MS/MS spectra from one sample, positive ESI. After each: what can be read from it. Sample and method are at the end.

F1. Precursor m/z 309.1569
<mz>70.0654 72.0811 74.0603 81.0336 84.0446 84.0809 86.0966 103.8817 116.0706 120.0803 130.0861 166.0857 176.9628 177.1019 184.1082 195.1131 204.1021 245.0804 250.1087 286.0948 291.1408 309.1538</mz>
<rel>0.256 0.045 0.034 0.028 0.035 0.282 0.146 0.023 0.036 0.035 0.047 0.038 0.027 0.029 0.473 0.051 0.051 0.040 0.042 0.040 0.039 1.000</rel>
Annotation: Low-mass fragments fit 130.0861 C6H12NO2+, 120.0803 C8H10N+, 116.0706 C5H10NO2+, 86.0966 C5H12N+, 84.0809 C5H10N+, 84.0446 C4H6NO+, 81.0336 C5H5O+, 74.0603 C3H8NO+, 72.0811 C4H10N+, 70.0654 C4H8N+. Commonly read as 86.0966 (leucine or isoleucine immonium), 84.0809 (lysine or pipecolate immonium), 70.0654 (proline immonium), though other structures fit. Elutes at 79 s.

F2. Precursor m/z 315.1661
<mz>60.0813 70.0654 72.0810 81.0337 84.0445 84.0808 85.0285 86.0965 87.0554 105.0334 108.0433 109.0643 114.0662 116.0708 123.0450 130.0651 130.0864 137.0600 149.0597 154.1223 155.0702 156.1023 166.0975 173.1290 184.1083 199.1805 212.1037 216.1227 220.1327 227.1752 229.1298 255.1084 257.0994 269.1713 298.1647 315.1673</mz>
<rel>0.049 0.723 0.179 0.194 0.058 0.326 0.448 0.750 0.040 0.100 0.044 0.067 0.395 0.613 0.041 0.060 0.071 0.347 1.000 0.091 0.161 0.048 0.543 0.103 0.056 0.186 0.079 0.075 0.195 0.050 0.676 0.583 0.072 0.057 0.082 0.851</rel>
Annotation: Ion formula probably C13H23N4O5+. Estimated probability 0.55. Elutes at 79 s.
Fragment ions: 60.0813 C3H10N+ | 70.0654 C4H8N+ | 72.0810 C4H10N+ | 81.0337 C5H5O+ | 84.0445 C4H6NO+ | 84.0808 C5H10N+ | 85.0285 C4H5O2+ | 86.0965 C5H12N+ | 87.0554 C3H7N2O+ | 105.0334 C7H5O+ | 109.0643 C7H9O+ | 114.0662 C4H8N3O+ | 116.0708 C5H10NO2+ | 123.0450 C7H7O2+ | 130.0651 C9H8N+ | 130.0864 C6H12NO2+ | 137.0600 C8H9O2+ | 149.0597 C9H9O2+ | 154.1223 C9H16NO+ | 155.0702 C8H11O3+ | 156.1023 C8H14NO2+ | 166.0975 C8H12N3O+ | 173.1290 C8H17N2O2+ | 184.1083 C8H14N3O2+ | 199.1805 C11H23N2O+ | 212.1037 C9H14N3O3+ | 216.1227 C10H18NO4+ | 220.1327 C11H16N4O+• | 227.1752 C12H23N2O2+ | 229.1298 C9H17N4O3+ | 255.1084 C10H15N4O4+ | 315.1673 C13H23N4O5+ precursor

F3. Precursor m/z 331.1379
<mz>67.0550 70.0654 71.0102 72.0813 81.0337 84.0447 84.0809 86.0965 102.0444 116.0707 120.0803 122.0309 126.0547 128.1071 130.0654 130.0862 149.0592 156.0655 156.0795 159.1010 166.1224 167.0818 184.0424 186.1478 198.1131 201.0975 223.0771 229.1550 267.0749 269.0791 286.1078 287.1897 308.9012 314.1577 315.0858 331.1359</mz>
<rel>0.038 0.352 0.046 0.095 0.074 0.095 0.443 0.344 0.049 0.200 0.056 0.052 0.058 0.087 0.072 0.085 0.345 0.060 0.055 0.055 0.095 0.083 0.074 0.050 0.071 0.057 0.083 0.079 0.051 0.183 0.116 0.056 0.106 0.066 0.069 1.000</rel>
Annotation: Low-mass fragments fit 167.0818 C8H11N2O2+, 156.0655 C7H10NO3+, 130.0862 C6H12NO2+, 130.0654 C9H8N+, 128.1071 C7H14NO+, 120.0803 C8H10N+, 116.0707 C5H10NO2+, 86.0965 C5H12N+, 84.0809 C5H10N+, 84.0447 C4H6NO+, 81.0337 C5H5O+, 72.0813 C4H10N+, 70.0654 C4H8N+, 67.0550 C5H7+. Commonly read as 130.0654 (indole methylene), 86.0965 (leucine or isoleucine immonium), 84.0809 (lysine or pipecolate immonium), though other structures fit. Elutes at 80 s.

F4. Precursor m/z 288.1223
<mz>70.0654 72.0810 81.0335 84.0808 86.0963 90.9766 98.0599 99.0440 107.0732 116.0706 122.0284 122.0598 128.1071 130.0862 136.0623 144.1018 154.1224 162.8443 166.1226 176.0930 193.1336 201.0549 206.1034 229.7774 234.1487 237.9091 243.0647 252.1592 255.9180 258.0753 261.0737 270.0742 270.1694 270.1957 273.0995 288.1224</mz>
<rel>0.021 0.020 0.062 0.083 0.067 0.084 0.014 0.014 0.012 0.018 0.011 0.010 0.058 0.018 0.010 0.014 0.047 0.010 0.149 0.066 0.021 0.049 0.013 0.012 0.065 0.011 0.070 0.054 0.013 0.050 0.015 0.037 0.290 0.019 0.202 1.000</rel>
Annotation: Mass differences fit C2H7N to 243.0647. Low-mass fragments fit 166.1226 C10H16NO+, 130.0862 C6H12NO2+, 128.1071 C7H14NO+, 116.0706 C5H10NO2+, 86.0963 C5H12N+, 84.0808 C5H10N+, 81.0335 C5H5O+, 72.0810 C4H10N+, 70.0654 C4H8N+. Commonly read as 86.0963 (leucine or isoleucine immonium), 84.0808 (lysine or pipecolate immonium), though other structures fit. Elutes at 81 s.

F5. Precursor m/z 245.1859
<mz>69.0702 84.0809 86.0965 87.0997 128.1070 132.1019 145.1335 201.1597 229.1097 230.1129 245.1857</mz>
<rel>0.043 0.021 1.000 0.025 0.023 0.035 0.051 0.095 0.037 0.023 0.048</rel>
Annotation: Tentatively H-Leu-Ile-OH, CCC(C)C(NC(=O)C(N)CC(C)C)C(=O)O or a related isomer (C12H24N2O3, [M+H]+). Class: Carboxylic acids and derivatives. Estimated probability 0.51. Elutes at 82 s.
Fragment ions: 69.0702 C5H9+ | 86.0965 C5H12N+ | 145.1335 C7H17N2O+ | 201.1597 C10H21N2O2+ | 245.1857 C12H25N2O3+ precursor
Candidates for C12H24N2O3 [M+H]+, with the chance of each: Isoleucylisoleucine, CCC(C)C(N)C(=O)NC(C(=O)O)C(C)CC, p=6% | Leucylleucine, CC(C)CC(N)C(=O)NC(CC(C)C)C(=O)O, p=5% | H-Leu-Ile-OH, CCC(C)C(NC(=O)C(N)CC(C)C)C(=O)O, p=5% | H-Ile-Leu-OH, CCC(C)C(N)C(=O)NC(CC(C)C)C(=O)O, p=4% | not listed, p=80%

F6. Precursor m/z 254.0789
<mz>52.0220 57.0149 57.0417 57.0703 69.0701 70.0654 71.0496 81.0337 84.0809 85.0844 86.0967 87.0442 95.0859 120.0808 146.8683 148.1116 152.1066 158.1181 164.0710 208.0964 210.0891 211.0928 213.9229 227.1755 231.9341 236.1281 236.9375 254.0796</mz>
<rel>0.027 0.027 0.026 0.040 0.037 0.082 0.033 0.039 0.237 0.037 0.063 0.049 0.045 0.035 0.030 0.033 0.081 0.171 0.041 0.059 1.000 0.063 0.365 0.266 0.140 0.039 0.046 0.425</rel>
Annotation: Mass differences fit CO2 to 210.0891. Low-mass fragments fit 158.1181 C8H16NO2+, 86.0967 C5H12N+, 84.0809 C5H10N+, 70.0654 C4H8N+. Commonly read as 84.0809 (lysine or pipecolate immonium), though other structures fit. Elutes at 82 s.

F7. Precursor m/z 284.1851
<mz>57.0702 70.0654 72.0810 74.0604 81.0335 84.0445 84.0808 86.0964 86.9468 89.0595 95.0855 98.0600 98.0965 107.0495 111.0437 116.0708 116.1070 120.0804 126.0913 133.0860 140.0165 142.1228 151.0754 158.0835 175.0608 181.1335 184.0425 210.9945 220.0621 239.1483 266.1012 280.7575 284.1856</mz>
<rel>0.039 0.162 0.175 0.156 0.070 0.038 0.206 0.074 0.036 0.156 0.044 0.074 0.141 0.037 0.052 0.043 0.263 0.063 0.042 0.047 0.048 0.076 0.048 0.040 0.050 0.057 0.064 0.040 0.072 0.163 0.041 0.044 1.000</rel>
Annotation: Ion formula probably C15H26NO4+. Estimated probability 0.84. Elutes at 83 s.
Fragment ions: 57.0702 C4H9+ | 70.0654 C4H8N+ | 72.0810 C4H10N+ | 74.0604 C3H8NO+ | 81.0335 C5H5O+ | 84.0445 C4H6NO+ | 84.0808 C5H10N+ | 86.0964 C5H12N+ | 95.0855 C7H11+ | 98.0600 C5H8NO+ | 98.0965 C6H12N+ | 107.0495 C7H7O+ | 111.0437 C6H7O2+ | 116.0708 C5H10NO2+ | 116.1070 C6H14NO+ | 120.0804 C8H10N+ | 126.0913 C7H12NO+ | 142.1228 C8H16NO+ | 151.0754 C9H11O2+ | 284.1856 C15H26NO4+ precursor

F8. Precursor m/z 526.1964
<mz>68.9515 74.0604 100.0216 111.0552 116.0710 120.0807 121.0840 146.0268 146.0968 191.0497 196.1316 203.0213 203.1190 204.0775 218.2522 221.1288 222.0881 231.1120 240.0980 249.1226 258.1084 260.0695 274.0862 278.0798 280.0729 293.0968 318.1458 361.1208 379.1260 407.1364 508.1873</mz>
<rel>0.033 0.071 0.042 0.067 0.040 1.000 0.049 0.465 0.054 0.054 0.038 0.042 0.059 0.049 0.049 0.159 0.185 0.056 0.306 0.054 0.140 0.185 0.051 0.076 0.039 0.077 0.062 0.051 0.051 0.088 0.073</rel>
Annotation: Ranked ion formulas (unconfirmed): C22H32N5O8S+ (100% of fragment height). Low-mass fragments fit 146.0968 C10H12N+, 120.0807 C8H10N+, 111.0552 C5H7N2O+, 74.0604 C3H8NO+. Commonly read as 120.0807 (phenylalanine immonium), though other structures fit. Elutes at 87 s.

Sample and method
Organism: Homo sapiens
MS platform: Q Exactive
Run details: treatment: stored dry (no buffer); method: C18 RP UHPLC positive, Q Exactive; material: stool
Dataset: Neurogerm Core buffer-stored samples.
